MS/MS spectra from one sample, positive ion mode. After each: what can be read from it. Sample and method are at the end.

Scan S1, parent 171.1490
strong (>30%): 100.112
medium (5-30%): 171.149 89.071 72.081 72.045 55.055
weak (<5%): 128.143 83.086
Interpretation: Ion C9H19N2O+, likely [M+H]+ of C9H18N2O; structure open. Confidence 0.87. The spectrum may be mixed. Retention time: 14.0 min. Energy setting: 40.
Chance of each structure for C9H18N2O [M+H]+: 2-amino-N-cyclohexylpropanamide, CC(N)C(=O)NC1CCCCC1: 0.21; other: 0.79
Peak assignments: m/z 171.149 C9H19N2O+ (precursor); m/z 128.143 C8H18N+ (HNCO lost); m/z 100.112 C6H14N+ (C3H5NO lost); m/z 89.071 C3H9N2O+ (C6H10 lost); m/z 72.081 C4H10N+ (C5H9NO lost); m/z 72.045 C3H6NO+ (C6H13N lost); m/z 55.055 C4H7+

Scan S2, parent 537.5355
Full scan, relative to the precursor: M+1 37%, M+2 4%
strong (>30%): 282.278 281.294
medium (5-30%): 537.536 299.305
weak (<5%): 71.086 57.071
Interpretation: [M+H]+ of C34H68N2O2; a weak lead is N-[2-(hexadecanoylamino)ethyl]hexadecanamide, CCCCCCCCCCCCCCCC(=O)NCCNC(=O)CCCCCCCCCCCCCCC or something close to it. Likely class: Fatty Acyls. Confidence 0.51. Retention time: 14.0 min. Energy setting: 40.
Chance of each structure for C34H68N2O2 [M+H]+: N-[2-(hexadecanoylamino)ethyl]hexadecanamide, CCCCCCCCCCCCCCCC(=O)NCCNC(=O)CCCCCCCCCCCCCCC: 0.42; 2-hexyl-N-[2-(2-hexyldecanoylamino)ethyl]decanamide, CCCCCCCCC(CCCCCC)C(=O)NCCNC(=O)C(CCCCCC)CCCCCCCC: 0.04; other: 0.54
Peak assignments: m/z 537.536 C34H69N2O2+ (precursor); m/z 299.305 C18H39N2O+; m/z 282.278 C18H36NO+; m/z 281.294 C18H37N2+

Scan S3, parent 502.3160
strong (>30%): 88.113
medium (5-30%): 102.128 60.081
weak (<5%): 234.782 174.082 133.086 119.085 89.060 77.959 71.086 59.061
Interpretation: Tentative composition C29H44NO6+. The call may need more than this one scan. Confidence 0.82. The spectrum may be mixed. Retention time: 14.0 min. Energy setting: 40.
Peak assignments: m/z 71.086 C5H11+

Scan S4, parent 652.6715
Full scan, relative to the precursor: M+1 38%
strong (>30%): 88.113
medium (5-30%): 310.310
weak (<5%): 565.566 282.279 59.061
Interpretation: Formula candidates: C46H86N+ (55% of fragment height); C41H86N3O2+ (100% of fragment height). Low-mass fragments fit 88.113 C5H14N+. Retention time: 14.0 min. Energy setting: 40.

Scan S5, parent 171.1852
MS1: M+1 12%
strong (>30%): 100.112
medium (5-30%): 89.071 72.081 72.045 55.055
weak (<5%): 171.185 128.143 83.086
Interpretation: Ion C10H23N2+, likely [M+H]+ of C10H22N2; structure open. Confidence 0.89. Retention time: 14.1 min. Energy setting: 40.
Peak assignments: m/z 171.185 C10H23N2+ (precursor); m/z 128.143 C8H18N+ (C2H5N lost); m/z 100.112 C6H14N+ (C4H9N lost); m/z 72.081 C4H10N+ (C6H13N lost); m/z 55.055 C4H7+

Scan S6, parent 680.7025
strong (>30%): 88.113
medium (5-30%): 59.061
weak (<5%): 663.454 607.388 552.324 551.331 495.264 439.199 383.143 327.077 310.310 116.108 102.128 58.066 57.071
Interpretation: Formula candidates: C48H90N+ (40% of fragment height); C43H90N3O2+ (59% of fragment height). Low-mass fragments fit 88.113 C5H14N+, 59.061 C2H7N2+. The spectrum may be mixed. Retention time: 14.1 min. Energy setting: 40.

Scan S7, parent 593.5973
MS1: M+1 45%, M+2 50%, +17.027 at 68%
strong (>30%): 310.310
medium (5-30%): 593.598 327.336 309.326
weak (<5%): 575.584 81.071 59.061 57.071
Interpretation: Likely CCCCCCCCCCCCCCCCCC(=O)NCCNC(=O)CCCCCCCCCCCCCCCCC or a close isomer (C38H76N2O2, [M+H]+). Likely class: Fatty Acyls. Confidence 0.74. Retention time: 14.1 min. Energy setting: 40.
Chance of each structure for C38H76N2O2 [M+H]+: CCCCCCCCCCCCCCCCCC(=O)NCCNC(=O)CCCCCCCCCCCCCCCCC: 0.74; other: 0.26
Peak assignments: m/z 593.598 C38H77N2O2+ (precursor); m/z 327.336 C20H43N2O+; m/z 310.310 C20H40NO+; m/z 309.326 C20H41N2+; m/z 57.071 C4H9+

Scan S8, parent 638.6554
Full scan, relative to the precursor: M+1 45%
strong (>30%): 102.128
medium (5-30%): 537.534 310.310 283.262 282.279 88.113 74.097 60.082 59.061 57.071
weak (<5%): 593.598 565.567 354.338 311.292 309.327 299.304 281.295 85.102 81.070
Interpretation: Formula candidates: C45H84N+ (48% of fragment height). Low-mass fragments fit 102.128 C6H16N+, 88.113 C5H14N+, 74.097 C4H12N+, 60.082 C3H10N+, 59.061 C2H7N2+, 57.071 C4H9+. Retention time: 14.1 min. Energy setting: 40.

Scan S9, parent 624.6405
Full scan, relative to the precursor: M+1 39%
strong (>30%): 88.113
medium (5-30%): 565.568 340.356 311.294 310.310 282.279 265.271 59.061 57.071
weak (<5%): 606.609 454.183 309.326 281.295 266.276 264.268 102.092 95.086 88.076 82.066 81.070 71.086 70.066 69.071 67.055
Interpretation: Formula candidates: C44H82N+ (41% of fragment height). Low-mass fragments fit 88.113 C5H14N+, 59.061 C2H7N2+, 57.071 C4H9+. Retention time: 14.1 min. Energy setting: 40.

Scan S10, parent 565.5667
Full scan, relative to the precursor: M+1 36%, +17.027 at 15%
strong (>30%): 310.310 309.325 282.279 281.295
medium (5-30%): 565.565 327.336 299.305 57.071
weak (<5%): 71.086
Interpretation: Likely N-[2-(hexadecanoylamino)ethyl]octadecanamide, CCCCCCCCCCCCCCCCCC(=O)NCCNC(=O)CCCCCCCCCCCCCCC or a close isomer (C36H72N2O2, [M+H]+). Likely class: Fatty Acyls. Confidence 0.73. Retention time: 14.1 min. Energy setting: 40.
Chance of each structure for C36H72N2O2 [M+H]+: N-[2-(hexadecanoylamino)ethyl]octadecanamide, CCCCCCCCCCCCCCCCCC(=O)NCCNC(=O)CCCCCCCCCCCCCCC: 0.73; other: 0.27
Peak assignments: m/z 565.565 C36H73N2O2+ (precursor); m/z 327.336 C20H43N2O+; m/z 310.310 C20H40NO+; m/z 309.325 C20H41N2+; m/z 299.305 C18H39N2O+; m/z 282.279 C18H36NO+; m/z 281.295 C18H37N2+; m/z 57.071 C4H9+

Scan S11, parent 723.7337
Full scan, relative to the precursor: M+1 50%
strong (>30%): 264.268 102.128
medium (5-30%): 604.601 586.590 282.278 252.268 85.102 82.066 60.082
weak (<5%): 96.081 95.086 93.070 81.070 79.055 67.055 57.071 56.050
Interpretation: Ion C46H95N2O3+, likely [M+NH4]+ of C46H91NO3; structure open. This scan alone may not settle the call. Confidence 0.76. Retention time: 14.1 min. Energy setting: 40.
Peak assignments: m/z 264.268 C18H34N+; m/z 102.128 C6H16N+; m/z 85.102 C6H13+; m/z 82.066 C5H8N+; m/z 60.082 C3H10N+

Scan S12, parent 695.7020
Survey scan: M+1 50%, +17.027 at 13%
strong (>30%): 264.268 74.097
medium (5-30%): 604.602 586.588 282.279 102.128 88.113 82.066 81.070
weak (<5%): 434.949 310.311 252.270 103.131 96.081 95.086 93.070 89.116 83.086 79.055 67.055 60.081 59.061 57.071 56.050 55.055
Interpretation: Formula candidates: C44H91N2O3+ (82% of fragment height). If right, neutral C44H90N2O3, [M+H]+. Under C44H91N2O3+: fragments: 282.279 C18H36NO+, 264.268 C18H34N+, 102.128 C6H16N+, 95.086 C7H11+, 88.113 C5H14N+, 82.066 C5H8N+, 81.070 C6H9+, 74.097 C4H12N+. Retention time: 14.2 min. Energy setting: 40.

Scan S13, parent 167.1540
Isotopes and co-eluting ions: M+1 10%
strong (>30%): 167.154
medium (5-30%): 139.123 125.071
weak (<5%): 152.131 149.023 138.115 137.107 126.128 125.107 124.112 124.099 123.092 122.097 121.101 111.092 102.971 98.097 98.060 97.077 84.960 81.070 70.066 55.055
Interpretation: Tentative composition C10H19N2+. Retention time: 14.2 min. Energy setting: 40.

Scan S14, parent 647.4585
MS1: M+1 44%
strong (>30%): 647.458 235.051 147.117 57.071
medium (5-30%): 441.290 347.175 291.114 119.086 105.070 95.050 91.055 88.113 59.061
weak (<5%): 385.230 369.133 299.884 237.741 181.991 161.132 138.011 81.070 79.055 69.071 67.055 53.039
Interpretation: Tentatively Irgafos 168, CC(C)(C)c1ccc(OP(Oc2ccc(C(C)(C)C)cc2C(C)(C)C)Oc2ccc(C(C)(C)C)cc2C(C)(C)C)c(C(C)(C)C)c1 (C42H63O3P, [M+H]+). Confidence 0.51. Retention time: 14.2 min. Energy setting: 40.
Chance of each structure for C42H63O3P [M+H]+: Irgafos 168, CC(C)(C)c1ccc(OP(Oc2ccc(C(C)(C)C)cc2C(C)(C)C)Oc2ccc(C(C)(C)C)cc2C(C)(C)C)c(C(C)(C)C)c1: 0.51; other: 0.49
Peak assignments: m/z 647.458 C42H64O3P+ (precursor); m/z 291.114 C16H20O3P+; m/z 147.117 C11H15+; m/z 119.086 C9H11+; m/z 105.070 C8H9+; m/z 91.055 C7H7+; m/z 81.070 C6H9+; m/z 79.055 C6H7+; m/z 69.071 C5H9+; m/z 67.055 C5H7+; m/z 57.071 C4H9+; m/z 53.039 C4H5+

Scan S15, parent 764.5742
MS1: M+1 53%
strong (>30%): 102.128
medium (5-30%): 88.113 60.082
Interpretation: Low-mass fragments fit 102.128 C6H16N+, 88.113 C5H14N+, 60.082 C3H10N+. Retention time: 14.2 min. Energy setting: 40.

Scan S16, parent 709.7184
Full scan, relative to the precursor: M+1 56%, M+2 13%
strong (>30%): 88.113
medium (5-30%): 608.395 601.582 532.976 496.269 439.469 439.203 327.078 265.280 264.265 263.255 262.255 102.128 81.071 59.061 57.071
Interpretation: Formula candidates: C45H93N2O3+ (51% of fragment height). Low-mass fragments fit 102.128 C6H16N+, 88.113 C5H14N+, 81.071 C6H9+, 59.061 C2H7N2+, 57.071 C4H9+. Retention time: 14.2 min. Energy setting: 40.

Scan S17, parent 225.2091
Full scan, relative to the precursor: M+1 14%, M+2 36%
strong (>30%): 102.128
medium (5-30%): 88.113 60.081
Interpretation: Low-mass fragments fit 102.128 C6H16N+, 88.113 C5H14N+, 60.081 C3H10N+. Retention time: 14.2 min. Energy setting: 40.

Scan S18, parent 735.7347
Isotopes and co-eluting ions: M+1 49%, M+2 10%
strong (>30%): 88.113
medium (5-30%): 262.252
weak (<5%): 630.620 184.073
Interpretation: Formula candidates: C47H95N2O3+ (81% of fragment height). Low-mass fragments fit 88.113 C5H14N+. Retention time: 14.2 min. Energy setting: 40.

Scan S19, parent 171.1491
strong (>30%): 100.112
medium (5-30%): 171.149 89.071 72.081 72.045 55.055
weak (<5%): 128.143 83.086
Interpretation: Ion C9H19N2O+, likely [M+H]+ of C9H18N2O; structure open. Confidence 0.87. The spectrum may be mixed. Retention time: 14.2 min. Energy setting: 40.
Chance of each structure for C9H18N2O [M+H]+: 2-amino-N-cyclohexylpropanamide, CC(N)C(=O)NC1CCCCC1: 0.21; other: 0.79
Peak assignments: m/z 171.149 C9H19N2O+ (precursor); m/z 128.143 C8H18N+ (HNCO lost); m/z 100.112 C6H14N+ (C3H5NO lost); m/z 89.071 C3H9N2O+ (C6H10 lost); m/z 72.081 C4H10N+ (C5H9NO lost); m/z 72.045 C3H6NO+ (C6H13N lost); m/z 55.055 C4H7+

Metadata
Source: Mus musculus
MS platform: Thermo Q Exactive Plus Orbitrap
Run details: material: heart; time: 3 days post-surgery; genotype: Fgf21 floxed control (wild type); method: positive ion mode, reversed phase C18; treatment: sham surgery (control); timepoint: 3 Days
Data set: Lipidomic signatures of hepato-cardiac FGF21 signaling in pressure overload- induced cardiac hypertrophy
